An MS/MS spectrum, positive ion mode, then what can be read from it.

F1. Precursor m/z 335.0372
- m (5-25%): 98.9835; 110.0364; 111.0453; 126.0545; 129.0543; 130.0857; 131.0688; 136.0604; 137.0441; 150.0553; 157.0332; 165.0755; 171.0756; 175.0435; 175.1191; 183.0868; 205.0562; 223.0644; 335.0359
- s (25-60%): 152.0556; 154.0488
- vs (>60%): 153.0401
Small ions: 171.0756 C7H11N2O3+. Retention 0.3 min.

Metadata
Source given for the study: food metagenome
MS platform: maXis
Time: day 18 of fermentation
Extract: methanol
Strain: apple variety Ribston Pippen
Method: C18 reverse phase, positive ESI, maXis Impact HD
Latitude and longitude as deposited: 33.07 N, 116.59 W
Material: supernatant from fermenting juice
Dataset: GFOP - Food - Plate1-26;28
Tags: Food, Global FoodOmics, GFOP, Beverage
MassIVE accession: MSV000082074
